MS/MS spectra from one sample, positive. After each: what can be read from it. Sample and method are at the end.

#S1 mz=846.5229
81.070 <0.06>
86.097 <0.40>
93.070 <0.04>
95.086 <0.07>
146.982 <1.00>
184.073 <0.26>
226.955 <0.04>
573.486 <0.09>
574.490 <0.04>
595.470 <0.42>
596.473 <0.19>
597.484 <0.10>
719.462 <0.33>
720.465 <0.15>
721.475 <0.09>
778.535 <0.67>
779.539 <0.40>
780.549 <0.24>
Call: By mass alone: 95.086 C7H11+, 86.097 C5H12N+, 81.070 C6H9+. Observed at 466 s.

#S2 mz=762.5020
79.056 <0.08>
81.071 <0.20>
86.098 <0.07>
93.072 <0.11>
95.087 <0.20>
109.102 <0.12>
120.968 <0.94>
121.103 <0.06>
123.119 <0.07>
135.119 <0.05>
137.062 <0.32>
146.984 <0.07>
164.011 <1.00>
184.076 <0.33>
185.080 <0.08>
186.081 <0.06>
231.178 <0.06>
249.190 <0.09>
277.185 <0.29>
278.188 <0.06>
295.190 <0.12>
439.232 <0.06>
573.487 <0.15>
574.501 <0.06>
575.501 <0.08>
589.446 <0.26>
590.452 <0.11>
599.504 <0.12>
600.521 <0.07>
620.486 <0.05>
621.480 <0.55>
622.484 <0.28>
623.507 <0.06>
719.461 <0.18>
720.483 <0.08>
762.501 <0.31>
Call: Ion formula probably C41H74NNaO8P+. Class: Glycerophospholipids. Observed at 465 s.
Peaks: 109.102: C8H13+; 120.968: C2H2O4P+; 146.984: C4H4O4P+; 184.076: C12H10NO+; 295.190: C17H27O4+; 574.501: C40H64NO+ (CH10NaO7P lost); 575.501: C35H68NaO4+ (C6H6NO4P lost); 762.501: C41H74NNaO8P+ precursor

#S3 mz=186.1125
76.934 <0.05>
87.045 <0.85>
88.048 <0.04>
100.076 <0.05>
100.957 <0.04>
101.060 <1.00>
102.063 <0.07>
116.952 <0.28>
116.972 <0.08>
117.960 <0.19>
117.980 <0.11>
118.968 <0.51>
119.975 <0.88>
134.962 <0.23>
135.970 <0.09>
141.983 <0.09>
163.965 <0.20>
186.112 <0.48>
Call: The ion is C9H16NO3+. This scan alone may not settle the call. Much of the strong signal is not assigned to this ion. Observed at 467 s.

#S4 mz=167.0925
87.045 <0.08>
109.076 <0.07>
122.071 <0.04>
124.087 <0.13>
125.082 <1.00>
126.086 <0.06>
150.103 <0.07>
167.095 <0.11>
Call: Ion formula probably C7H11N4O+. The call may need more than this one scan. Observed at 458 s.
Peaks: 109.076: C6H9N2+ (CH2N2O lost); 122.071: C6H8N3+ (CH3NO lost); 124.087: C6H10N3+ (HNCO lost); 125.082: C5H9N4+ (C2H2O lost); 167.095: C7H11N4O+ precursor
Possible structures for C7H10N4O [M+H]+ (probability): CC(=O)Nc1nc(C)nc(C)n1 (in silico): 4%; CC(=O)Nc1nnc(C)c(C)n1 (in silico): 4%; N-[6-(methylamino)pyrimidin-4-yl]acetamide, CNc1cc(NC(C)=O)ncn1: 3%; something else: 89%

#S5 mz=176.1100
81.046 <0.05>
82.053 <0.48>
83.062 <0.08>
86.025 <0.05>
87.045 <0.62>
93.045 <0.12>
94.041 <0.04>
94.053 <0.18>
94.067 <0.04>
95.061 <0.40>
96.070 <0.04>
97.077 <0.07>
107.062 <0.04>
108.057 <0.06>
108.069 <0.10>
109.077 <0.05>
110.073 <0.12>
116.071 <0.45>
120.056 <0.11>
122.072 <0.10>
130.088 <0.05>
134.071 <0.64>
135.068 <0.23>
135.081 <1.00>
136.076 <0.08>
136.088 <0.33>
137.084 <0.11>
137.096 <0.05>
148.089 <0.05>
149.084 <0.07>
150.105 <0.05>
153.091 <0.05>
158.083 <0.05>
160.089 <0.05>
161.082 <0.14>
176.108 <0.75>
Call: No confident match or formula. Observed at 452 s.

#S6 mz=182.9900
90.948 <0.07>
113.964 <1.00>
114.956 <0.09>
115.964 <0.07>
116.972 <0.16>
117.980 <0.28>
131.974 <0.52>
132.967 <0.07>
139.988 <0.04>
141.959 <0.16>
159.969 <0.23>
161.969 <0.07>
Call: Reads as inorganic or metal-containing ion. Observed at 467 s.

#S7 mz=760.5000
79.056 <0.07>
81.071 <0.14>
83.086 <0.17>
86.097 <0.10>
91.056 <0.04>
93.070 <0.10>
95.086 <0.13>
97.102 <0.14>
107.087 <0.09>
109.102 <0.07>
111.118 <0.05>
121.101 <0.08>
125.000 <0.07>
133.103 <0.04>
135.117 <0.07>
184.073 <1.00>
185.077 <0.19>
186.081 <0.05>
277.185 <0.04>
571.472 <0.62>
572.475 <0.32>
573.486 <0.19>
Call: By mass alone: 135.117 C10H15+, 121.101 C9H13+, 109.102 C8H13+, 97.102 C7H13+, 95.086 C7H11+, 93.070 C7H9+, 86.097 C5H12N+, 83.086 C6H11+, 81.071 C6H9+. Observed at 456 s.

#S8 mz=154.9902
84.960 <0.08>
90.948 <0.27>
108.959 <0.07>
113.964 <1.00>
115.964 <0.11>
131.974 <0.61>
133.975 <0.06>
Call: Reads as inorganic or metal-containing ion. Observed at 468 s.

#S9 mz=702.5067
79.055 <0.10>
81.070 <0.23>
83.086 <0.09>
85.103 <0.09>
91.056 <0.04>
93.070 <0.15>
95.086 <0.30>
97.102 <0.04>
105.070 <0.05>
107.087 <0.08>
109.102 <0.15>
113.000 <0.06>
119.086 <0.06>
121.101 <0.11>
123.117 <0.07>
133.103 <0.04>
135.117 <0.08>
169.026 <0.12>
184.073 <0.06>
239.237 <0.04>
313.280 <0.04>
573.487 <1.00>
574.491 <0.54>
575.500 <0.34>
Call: Ion formula probably C38H73NO8P+. Observed at 462 s.
Peaks: 79.055: C6H7+; 81.070: C6H9+; 83.086: C6H11+; 93.070: C7H9+; 95.086: C7H11+; 97.102: C7H13+; 105.070: C8H9+; 109.102: C8H13+; 113.000: CH6O4P+; 119.086: C9H11+; 121.101: C9H13+; 123.117: C9H15+; 135.117: C10H15+; 169.026: C4H10O5P+; 184.073: C5H15NO4P+; 239.237: C16H31O+; 573.487: C37H65O4+ (CH8NO4P lost)
Possible structures for C38H69O8P [M+NH4]+ (probability): CCC=CCC=CCC=CCCCCCCCC(=O)OC(COC(=O)CCCCCCCCCCCCCCC)COP(=O)(O)OC: 13%; something else: 87%

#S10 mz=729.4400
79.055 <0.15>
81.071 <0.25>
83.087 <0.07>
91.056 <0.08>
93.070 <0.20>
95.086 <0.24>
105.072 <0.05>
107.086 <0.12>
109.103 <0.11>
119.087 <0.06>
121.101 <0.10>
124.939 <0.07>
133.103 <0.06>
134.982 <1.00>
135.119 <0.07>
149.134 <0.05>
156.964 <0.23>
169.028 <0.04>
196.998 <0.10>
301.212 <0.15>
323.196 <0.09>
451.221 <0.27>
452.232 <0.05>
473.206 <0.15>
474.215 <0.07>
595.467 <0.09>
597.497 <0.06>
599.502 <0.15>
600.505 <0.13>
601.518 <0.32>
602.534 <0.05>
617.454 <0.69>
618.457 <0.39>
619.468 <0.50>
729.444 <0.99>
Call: By mass alone: 121.101 C9H13+, 107.086 C8H11+, 95.086 C7H11+, 93.070 C7H9+, 79.055 C6H7+. Observed at 461 s.

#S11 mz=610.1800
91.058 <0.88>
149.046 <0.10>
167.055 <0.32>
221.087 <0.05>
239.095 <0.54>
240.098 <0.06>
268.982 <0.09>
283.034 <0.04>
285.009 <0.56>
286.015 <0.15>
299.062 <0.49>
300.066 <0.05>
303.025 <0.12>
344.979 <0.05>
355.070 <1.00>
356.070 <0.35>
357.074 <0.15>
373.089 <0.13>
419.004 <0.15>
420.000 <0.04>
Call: Reads as siloxane background ion. Observed at 459 s.

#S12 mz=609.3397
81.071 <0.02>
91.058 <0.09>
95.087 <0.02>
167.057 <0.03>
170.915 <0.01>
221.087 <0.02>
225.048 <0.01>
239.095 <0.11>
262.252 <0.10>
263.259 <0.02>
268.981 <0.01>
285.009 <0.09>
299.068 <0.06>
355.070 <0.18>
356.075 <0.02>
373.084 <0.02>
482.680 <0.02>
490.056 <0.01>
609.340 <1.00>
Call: Reads as siloxane background ion. This scan alone may not settle the call. Observed at 455 s.

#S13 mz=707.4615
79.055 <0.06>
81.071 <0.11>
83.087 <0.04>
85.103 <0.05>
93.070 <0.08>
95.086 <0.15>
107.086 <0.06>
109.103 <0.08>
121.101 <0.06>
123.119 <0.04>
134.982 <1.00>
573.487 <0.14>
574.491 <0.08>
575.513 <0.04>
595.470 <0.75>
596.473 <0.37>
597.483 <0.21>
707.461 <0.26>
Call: C38H69NaO8P+; most likely C38H69O8P as [M+Na]+. No structure assigned. This scan alone may not settle the call. Observed at 454 s.
Peaks: 79.055: C6H7+; 93.070: C7H9+; 95.086: C7H11+; 107.086: C8H11+; 121.101: C9H13+; 134.982: CH5NaO4P+; 707.461: C38H69NaO8P+ precursor
Possible structures for C38H69O8P [M+Na]+ (probability): CCC=CCC=CCC=CCCCCCCCC(=O)OC(COC(=O)CCCCCCCCCCCCCCC)COP(=O)(O)OC: 14%; CCC=CCC=CCC=CCCCCCCCCCC(=O)OC(COC(=O)CCCCCCCCCCCCC)COP(=O)(O)OC: 8%; CCCCC=CCC=CCCCCCCCC(=O)OC(COC(=O)CCCCCCCC=CCCCCCCC)COP(=O)(O)OC: 3%; something else: 75%

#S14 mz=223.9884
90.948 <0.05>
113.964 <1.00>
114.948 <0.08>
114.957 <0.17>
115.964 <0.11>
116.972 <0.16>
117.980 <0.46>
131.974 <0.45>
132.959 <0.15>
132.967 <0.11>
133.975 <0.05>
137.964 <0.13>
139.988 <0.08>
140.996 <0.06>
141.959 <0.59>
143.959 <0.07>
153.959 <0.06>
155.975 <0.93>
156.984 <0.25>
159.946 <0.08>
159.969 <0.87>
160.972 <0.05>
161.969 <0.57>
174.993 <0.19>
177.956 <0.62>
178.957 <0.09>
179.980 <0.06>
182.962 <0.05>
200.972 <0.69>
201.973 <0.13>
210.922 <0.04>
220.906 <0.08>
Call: Reads as inorganic or metal-containing ion. Observed at 468 s.

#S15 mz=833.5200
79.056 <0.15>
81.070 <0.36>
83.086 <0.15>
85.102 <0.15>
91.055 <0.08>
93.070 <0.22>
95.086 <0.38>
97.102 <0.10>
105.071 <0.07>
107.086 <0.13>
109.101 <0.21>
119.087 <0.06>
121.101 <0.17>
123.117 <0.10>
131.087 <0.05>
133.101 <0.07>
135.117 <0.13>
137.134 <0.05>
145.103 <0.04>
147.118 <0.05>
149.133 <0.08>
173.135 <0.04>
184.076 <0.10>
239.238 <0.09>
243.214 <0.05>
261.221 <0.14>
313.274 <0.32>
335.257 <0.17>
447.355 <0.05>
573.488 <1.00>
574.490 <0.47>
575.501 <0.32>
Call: A weak lead: PI 34:3, C43H77O13P, [M+H]+. Observed at 468 s.
Peaks: 81.070: C6H9+; 83.086: C6H11+; 85.102: C6H13+; 91.055: C7H7+; 93.070: C7H9+; 95.086: C7H11+; 97.102: C7H13+; 107.086: C8H11+; 109.101: C8H13+; 121.101: C9H13+; 123.117: C9H15+; 133.101: C10H13+; 135.117: C10H15+; 137.134: C10H17+; 149.133: C11H17+; 239.238: C16H31O+; 261.221: C18H29O+; 313.274: C19H37O3+; 335.257: C21H35O3+; 573.488: C37H65O4+

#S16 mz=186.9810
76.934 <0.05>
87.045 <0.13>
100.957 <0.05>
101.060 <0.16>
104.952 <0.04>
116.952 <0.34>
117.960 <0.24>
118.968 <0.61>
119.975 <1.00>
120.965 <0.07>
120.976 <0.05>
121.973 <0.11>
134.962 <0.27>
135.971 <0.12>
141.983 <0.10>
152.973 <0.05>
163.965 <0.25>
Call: Reads as inorganic or metal-containing ion. Observed at 468 s.

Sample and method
Source: Zea mays
Mass spectrometer: Q-Exactive
Health: healthy
Method: Q-Exactive LC-MS/MS
Dataset: 3D-Maize I
Tags: Maize, Metabolomics, LC-MS/MS
Accession: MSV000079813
